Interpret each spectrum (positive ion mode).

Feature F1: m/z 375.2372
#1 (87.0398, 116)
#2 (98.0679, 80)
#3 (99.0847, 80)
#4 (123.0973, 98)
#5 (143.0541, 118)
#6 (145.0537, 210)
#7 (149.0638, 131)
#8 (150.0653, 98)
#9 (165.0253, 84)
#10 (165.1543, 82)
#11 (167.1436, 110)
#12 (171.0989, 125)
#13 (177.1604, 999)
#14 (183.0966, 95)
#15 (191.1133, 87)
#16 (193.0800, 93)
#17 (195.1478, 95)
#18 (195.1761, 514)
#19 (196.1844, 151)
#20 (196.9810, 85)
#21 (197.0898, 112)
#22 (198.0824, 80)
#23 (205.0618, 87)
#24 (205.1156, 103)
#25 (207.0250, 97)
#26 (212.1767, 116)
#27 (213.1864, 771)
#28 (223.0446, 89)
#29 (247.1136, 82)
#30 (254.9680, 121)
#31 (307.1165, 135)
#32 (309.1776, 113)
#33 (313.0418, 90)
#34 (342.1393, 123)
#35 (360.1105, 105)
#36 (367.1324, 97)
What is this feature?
Likely formula C19H34O7 ([M+H]+, ion C19H35O7+). Some main peaks are unassigned, so the spectrum may be mixed. tR 3.0 min.

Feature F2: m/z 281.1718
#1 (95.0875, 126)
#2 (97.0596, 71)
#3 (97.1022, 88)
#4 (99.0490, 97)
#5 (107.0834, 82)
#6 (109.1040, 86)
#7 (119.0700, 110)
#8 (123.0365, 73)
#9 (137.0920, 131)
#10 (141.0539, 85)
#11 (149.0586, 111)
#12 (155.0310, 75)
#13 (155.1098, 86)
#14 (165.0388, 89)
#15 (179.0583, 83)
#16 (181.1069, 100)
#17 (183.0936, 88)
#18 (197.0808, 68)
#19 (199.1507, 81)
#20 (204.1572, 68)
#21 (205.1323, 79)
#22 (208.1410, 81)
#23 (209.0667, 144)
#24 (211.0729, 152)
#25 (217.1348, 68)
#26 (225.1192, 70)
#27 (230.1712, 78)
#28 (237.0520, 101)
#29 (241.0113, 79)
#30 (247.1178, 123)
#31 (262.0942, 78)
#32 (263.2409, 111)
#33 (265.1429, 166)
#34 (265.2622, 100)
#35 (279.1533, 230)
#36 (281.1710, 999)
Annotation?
Tentative composition C14H26NaO4+. This spectrum alone may not be enough to confirm it. tR 3.4 min.

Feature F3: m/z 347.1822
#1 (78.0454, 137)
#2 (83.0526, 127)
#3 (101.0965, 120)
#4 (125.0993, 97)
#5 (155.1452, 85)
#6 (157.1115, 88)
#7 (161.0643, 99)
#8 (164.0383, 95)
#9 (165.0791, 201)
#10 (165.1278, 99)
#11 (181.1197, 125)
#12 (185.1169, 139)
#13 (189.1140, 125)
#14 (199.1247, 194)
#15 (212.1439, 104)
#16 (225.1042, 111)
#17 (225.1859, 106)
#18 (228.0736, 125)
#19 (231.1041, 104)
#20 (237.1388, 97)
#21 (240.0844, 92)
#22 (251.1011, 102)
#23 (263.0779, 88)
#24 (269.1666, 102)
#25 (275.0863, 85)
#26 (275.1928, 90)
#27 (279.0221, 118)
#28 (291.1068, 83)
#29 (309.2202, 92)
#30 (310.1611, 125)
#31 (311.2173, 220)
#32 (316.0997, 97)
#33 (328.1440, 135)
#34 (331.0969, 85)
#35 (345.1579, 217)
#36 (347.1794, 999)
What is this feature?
Tentative composition C18H28NaO5+. This ion alone may not settle the call. tR 4.2 min.

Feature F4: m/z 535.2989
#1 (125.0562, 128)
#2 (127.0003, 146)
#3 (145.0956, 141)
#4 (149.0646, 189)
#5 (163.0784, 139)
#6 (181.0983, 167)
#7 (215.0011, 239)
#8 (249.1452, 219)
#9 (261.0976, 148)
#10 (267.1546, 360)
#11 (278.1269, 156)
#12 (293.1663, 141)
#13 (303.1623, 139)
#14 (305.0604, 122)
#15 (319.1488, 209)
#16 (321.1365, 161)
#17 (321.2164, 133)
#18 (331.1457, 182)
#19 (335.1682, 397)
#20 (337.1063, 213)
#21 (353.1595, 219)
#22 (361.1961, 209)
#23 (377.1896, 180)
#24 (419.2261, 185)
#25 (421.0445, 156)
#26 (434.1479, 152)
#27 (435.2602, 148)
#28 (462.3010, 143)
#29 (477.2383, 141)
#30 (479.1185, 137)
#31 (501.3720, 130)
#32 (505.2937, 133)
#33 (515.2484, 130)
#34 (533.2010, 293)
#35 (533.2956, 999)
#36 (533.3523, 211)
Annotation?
Precursor loses CH2O to 505.2937. By mass alone: 145.0956 C6H13N2O2+. tR 4.7 min.

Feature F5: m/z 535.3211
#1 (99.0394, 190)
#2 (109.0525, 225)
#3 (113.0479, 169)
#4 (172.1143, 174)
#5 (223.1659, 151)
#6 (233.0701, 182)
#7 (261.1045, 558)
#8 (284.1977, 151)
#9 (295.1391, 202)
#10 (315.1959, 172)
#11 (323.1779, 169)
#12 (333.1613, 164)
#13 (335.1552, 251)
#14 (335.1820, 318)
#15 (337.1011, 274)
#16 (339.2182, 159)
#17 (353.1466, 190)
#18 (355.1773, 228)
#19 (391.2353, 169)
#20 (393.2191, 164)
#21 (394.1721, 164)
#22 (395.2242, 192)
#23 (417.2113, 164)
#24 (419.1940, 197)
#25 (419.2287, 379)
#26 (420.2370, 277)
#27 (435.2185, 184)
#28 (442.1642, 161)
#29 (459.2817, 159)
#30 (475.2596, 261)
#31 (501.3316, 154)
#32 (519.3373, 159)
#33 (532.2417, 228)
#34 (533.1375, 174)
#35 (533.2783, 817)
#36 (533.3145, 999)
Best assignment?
Precursor loses H2S to 501.3316. tR 4.7 min.

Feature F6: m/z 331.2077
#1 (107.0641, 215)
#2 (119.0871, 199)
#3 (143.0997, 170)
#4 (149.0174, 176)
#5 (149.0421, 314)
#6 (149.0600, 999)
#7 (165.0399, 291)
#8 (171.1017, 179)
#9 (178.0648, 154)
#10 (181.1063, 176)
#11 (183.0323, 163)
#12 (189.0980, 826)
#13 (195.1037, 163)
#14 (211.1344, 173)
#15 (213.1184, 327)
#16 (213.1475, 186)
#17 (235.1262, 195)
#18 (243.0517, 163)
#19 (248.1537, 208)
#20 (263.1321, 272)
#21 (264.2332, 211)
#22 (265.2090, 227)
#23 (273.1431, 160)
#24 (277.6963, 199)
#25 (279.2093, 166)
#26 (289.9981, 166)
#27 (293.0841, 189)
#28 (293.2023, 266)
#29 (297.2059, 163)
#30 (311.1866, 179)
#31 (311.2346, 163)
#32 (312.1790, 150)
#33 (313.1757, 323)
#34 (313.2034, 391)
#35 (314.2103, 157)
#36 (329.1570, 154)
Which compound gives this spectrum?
Composition C17H31O6+; not identified further. A better scan would help confirm this. Some main peaks are unassigned, so the spectrum may be mixed. tR 4.7 min.

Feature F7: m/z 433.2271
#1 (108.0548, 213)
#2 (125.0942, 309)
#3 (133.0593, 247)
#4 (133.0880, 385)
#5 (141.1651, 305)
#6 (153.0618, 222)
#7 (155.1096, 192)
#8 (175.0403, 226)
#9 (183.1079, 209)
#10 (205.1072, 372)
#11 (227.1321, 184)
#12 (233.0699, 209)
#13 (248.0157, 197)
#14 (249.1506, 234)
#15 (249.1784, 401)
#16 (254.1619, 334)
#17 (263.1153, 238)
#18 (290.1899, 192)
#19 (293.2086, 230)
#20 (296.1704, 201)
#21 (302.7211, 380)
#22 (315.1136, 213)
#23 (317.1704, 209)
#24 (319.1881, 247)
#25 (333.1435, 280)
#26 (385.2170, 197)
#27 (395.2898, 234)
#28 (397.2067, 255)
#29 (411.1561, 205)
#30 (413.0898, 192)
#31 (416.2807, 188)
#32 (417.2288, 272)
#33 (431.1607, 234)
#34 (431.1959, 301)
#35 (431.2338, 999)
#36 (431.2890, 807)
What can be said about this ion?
Precursor loses 2 H2O to 397.2067. By mass alone: 141.1651 C10H21+. tR 5.1 min.

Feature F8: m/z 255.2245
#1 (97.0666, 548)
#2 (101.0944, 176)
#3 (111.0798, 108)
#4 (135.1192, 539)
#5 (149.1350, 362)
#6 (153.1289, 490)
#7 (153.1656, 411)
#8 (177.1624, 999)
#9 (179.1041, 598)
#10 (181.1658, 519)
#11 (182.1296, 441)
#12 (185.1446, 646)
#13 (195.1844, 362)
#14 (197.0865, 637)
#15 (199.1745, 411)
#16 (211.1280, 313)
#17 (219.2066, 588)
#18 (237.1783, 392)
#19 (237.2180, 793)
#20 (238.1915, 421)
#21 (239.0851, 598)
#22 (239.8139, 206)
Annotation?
No annotation. tR 7.2 min.

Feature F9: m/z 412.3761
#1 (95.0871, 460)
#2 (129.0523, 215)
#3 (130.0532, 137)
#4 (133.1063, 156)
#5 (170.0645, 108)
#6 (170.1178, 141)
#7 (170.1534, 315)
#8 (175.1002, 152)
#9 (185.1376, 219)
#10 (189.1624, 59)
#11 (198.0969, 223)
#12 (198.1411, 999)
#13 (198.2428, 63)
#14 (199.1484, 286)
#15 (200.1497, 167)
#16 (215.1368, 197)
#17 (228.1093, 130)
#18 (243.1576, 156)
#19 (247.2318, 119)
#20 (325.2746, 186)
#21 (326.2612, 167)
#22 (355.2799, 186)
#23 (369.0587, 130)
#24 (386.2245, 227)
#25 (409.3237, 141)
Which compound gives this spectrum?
Formula candidates: C25H50NO3+ (42% of fragment height). By mass alone: 95.0871 C7H11+. tR 8.3 min.

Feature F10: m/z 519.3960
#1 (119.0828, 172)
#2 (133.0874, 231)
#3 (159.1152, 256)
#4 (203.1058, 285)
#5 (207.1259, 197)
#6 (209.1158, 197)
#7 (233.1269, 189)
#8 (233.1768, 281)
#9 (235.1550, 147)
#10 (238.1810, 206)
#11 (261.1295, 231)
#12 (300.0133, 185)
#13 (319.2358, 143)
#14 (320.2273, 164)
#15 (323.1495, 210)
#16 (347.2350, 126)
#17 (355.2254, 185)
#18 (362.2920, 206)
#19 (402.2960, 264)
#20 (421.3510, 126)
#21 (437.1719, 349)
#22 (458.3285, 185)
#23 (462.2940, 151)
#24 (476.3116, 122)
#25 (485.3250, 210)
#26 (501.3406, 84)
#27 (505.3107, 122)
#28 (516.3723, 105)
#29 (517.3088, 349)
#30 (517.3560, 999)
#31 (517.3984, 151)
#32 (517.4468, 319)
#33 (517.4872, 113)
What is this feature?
Tentative composition C30H56NaO5+. This ion alone may not settle the call. Some main peaks are unassigned, so the spectrum may be mixed. tR 8.7 min.

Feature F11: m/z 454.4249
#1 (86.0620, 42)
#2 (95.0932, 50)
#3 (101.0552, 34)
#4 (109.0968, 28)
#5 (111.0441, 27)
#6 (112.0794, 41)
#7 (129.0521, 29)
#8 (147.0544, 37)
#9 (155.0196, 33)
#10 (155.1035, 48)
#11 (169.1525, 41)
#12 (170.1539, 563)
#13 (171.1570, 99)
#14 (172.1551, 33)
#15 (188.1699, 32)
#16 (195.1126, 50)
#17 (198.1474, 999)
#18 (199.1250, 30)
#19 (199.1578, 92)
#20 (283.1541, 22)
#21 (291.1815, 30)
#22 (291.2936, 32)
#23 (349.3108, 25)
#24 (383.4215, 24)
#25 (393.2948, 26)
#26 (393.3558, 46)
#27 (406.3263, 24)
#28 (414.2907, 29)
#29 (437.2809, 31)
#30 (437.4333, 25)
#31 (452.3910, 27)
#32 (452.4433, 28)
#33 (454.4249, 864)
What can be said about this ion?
Tentative composition C28H56NO3+. Confidence 0.57. tR 8.9 min.
Peak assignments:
454.4249 precursor
198.1474 C11H20NO2+
170.1539 C10H20NO+

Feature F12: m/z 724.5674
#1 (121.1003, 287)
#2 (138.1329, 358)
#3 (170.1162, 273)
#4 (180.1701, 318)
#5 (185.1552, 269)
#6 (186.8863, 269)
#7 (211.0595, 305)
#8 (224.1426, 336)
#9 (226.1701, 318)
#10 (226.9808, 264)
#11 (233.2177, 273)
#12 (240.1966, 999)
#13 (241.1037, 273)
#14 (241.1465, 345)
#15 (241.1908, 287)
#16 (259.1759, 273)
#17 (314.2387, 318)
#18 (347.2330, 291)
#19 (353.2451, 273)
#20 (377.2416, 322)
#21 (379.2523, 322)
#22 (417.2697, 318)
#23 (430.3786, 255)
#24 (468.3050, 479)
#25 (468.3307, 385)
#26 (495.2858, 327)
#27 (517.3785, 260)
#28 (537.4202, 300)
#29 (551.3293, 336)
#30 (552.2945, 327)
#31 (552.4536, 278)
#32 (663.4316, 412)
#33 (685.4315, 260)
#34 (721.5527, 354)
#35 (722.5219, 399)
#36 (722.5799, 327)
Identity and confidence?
Tentative composition C42H78NO8+. This ion alone may not settle the call. Confidence 0.71. tR 9.0 min.
Peak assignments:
537.4202 C32H57O6+ (C10H21NO2 lost)
517.3785 C28H53O8+
468.3307 C26H46NO6+
353.2451 C24H33O2+
241.1037 C19H13+
240.1966 C14H26NO2+
224.1426 C16H18N+
211.0595 C10H11O5+
185.1552 C11H21O2+
170.1162 C9H16NO2+
121.1003 C9H13+

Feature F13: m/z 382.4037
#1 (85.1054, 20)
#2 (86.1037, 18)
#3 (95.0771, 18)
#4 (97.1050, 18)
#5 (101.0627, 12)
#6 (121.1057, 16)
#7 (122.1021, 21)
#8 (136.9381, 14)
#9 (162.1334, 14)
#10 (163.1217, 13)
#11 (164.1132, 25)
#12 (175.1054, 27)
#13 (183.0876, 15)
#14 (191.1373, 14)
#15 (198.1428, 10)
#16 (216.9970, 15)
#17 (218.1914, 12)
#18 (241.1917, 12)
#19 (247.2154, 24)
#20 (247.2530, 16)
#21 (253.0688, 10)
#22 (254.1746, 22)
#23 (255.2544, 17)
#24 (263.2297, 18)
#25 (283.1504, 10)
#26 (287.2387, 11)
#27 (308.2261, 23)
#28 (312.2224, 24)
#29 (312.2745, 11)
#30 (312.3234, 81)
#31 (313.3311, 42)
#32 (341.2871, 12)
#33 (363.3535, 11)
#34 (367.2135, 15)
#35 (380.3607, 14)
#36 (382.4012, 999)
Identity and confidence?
Tentative composition C25H52NO+. tR 9.2 min.

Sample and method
Sample origin: Homo sapiens
Instrument: maXis
Run details: treatment: decomposition of donor body outdoors; method: reverse phase C18, positive ESI, maXis II; extract: 80% methanol; clinical group: deceased; material: skin swab
Dataset: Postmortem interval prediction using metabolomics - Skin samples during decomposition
